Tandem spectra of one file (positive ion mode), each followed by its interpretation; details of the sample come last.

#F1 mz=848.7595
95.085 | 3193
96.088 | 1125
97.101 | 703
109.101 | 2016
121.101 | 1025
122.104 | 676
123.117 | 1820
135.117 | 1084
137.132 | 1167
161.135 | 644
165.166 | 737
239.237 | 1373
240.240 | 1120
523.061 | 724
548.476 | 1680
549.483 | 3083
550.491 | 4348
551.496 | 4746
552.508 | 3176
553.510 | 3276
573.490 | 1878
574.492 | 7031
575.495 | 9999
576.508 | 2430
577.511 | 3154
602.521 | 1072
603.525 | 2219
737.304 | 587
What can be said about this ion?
Ion formula C53H100NO6+; adduct and structure open. What was isolated is the M+2 isotope of that ion. Elutes at 27.3 min.

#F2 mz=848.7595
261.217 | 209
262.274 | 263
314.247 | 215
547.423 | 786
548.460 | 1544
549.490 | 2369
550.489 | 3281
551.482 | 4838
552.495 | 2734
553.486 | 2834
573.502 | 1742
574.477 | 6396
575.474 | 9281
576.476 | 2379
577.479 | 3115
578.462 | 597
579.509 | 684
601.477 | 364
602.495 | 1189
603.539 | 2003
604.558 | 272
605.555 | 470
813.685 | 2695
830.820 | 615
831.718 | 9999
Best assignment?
Tentative composition C53H100NO6+. What was isolated is the M+2 isotope of that ion. Elutes at 27.3 min.

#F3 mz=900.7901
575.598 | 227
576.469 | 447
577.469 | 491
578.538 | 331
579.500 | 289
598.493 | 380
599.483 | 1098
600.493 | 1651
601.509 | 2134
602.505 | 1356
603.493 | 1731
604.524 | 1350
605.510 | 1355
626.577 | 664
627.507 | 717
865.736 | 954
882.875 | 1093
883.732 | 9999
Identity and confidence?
Ion formula C57H104NO6+; adduct and structure open. What was isolated is the M+2 isotope of that ion. Elutes at 27.4 min.

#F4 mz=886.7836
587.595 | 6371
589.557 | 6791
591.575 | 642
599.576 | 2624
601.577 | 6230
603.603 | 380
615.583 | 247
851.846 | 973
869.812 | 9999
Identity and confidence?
Ion formula C56H104NO6+; adduct and structure open. A better scan would help confirm this. Elutes at 27.5 min.

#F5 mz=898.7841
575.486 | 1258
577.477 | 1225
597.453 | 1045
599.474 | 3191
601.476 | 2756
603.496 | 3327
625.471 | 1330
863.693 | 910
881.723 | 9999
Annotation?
Ion formula C57H104NO6+; adduct and structure open. A better scan would help confirm this. Some main peaks are unassigned, so the spectrum may be mixed. Elutes at 27.5 min.

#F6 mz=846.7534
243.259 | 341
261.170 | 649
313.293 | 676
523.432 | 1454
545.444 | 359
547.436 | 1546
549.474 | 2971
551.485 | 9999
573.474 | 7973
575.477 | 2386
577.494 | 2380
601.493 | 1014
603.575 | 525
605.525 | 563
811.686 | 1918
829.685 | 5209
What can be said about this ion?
Ion formula C53H100NO6+; adduct and structure open. A better scan would help confirm this. Some main peaks are unassigned, so the spectrum may be mixed. Elutes at 27.5 min.

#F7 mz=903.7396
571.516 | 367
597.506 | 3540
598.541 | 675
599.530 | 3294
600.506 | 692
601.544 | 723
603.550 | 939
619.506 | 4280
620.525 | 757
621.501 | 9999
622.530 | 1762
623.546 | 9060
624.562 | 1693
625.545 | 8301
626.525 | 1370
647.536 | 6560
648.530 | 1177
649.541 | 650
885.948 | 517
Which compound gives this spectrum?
Tentative composition C57H100NaO6+. A better scan would help confirm this. Elutes at 27.5 min.

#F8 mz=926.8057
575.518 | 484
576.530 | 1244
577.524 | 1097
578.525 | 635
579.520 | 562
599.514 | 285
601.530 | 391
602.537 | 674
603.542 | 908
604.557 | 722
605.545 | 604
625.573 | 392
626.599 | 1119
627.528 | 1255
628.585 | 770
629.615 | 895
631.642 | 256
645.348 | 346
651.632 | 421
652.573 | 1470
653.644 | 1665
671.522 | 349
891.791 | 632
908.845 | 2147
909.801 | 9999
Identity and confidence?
Tentative composition C59H106NO6+. What was isolated is the M+2 isotope of that ion. Elutes at 27.5 min.

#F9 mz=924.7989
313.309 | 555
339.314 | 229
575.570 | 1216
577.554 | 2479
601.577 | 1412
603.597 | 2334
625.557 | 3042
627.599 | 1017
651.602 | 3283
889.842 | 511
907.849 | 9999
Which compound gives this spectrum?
Ion formula C59H106NO6+; adduct and structure open. A better scan would help confirm this. Elutes at 27.5 min.

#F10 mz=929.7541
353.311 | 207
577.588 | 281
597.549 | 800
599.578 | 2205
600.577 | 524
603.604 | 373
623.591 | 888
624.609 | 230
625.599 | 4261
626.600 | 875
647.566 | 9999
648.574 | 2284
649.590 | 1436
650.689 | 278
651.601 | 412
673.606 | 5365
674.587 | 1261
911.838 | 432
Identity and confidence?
Ion formula C59H102NaO6+; adduct and structure open. A better scan would help confirm this. Elutes at 27.5 min.

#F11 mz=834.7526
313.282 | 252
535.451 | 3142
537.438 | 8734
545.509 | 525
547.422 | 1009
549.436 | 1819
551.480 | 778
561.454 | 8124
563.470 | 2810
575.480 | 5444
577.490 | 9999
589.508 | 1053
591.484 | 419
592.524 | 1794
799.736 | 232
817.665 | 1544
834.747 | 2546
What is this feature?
Ion formula C52H100NO6+; adduct and structure open. Some main peaks are unassigned, so the spectrum may be mixed. Elutes at 27.5 min.

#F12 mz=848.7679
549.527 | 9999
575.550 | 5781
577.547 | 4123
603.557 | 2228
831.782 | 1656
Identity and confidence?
Ion formula C53H102NO6+; adduct and structure open. A better scan would help confirm this. Elutes at 27.6 min.

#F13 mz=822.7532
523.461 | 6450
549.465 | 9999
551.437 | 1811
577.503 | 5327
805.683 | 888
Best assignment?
Tentative composition C51H100NO6+. A better scan would help confirm this. Some main peaks are unassigned, so the spectrum may be mixed. Elutes at 27.6 min.

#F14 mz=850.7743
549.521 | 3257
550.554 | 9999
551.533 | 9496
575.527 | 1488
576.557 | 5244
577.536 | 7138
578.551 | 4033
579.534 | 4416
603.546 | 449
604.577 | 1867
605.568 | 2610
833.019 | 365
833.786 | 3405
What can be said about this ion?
Tentative composition C53H102NO6+. What was isolated is the M+2 isotope of that ion. Elutes at 27.6 min.

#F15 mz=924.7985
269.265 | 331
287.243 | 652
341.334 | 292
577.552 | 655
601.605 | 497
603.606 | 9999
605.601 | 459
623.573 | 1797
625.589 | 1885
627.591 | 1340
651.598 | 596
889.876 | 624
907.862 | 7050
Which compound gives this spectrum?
Tentative composition C59H106NO6+. Elutes at 27.6 min.
Peak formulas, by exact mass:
  m/z 627.591 C39H79O5+
  m/z 625.589 C43H77O2+
  m/z 605.601 C44H77+
  m/z 603.606 C41H79O2+

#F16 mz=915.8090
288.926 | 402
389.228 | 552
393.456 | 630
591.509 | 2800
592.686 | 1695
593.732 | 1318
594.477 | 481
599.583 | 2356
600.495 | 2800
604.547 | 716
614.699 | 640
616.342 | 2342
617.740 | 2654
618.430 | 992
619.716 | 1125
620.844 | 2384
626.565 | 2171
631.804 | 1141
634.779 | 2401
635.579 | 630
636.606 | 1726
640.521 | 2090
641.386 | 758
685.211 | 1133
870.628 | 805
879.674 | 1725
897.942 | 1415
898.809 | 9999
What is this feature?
Tentative composition C57H107N2O6+. Another ion of the same compound would help confirm this. Elutes at 27.7 min.

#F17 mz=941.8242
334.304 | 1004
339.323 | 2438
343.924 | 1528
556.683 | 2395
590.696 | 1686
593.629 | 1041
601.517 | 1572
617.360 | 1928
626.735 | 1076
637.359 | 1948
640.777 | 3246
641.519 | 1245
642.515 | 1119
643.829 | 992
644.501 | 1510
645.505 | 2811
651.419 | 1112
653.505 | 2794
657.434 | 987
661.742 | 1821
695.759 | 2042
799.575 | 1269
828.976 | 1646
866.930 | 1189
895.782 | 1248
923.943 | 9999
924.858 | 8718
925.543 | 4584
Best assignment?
Tentative composition C59H109N2O6+. Another ion of the same compound would help confirm this. Elutes at 27.7 min.

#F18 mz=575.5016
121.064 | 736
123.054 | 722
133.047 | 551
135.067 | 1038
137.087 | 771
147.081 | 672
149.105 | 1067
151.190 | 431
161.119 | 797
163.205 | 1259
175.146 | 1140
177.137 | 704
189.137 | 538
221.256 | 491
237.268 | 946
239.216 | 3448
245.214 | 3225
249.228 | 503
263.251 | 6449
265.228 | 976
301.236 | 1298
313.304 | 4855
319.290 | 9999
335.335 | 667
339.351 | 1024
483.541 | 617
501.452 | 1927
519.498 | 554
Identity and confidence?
Ion formula C37H67O4+; adduct and structure open. A better scan would help confirm this. Some main peaks are unassigned, so the spectrum may be mixed. Elutes at 27.7 min.

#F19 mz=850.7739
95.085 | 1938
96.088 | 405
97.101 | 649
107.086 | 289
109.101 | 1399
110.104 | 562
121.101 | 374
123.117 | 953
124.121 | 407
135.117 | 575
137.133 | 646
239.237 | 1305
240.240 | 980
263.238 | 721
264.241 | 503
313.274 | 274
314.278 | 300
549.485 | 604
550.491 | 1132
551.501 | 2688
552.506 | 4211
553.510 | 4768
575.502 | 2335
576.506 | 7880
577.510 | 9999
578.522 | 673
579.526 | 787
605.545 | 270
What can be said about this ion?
Ion formula C53H102NO6+; adduct and structure open. What was isolated is the M+2 isotope of that ion. Elutes at 27.8 min.

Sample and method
Source: Homo sapiens
MS platform: LTQ Velos ETD
Study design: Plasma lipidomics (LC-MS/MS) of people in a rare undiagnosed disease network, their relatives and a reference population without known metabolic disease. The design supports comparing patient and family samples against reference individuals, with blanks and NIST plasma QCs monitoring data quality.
Material: blood plasma
Method: LC-MS/MS lipidomics positive mode
Clinical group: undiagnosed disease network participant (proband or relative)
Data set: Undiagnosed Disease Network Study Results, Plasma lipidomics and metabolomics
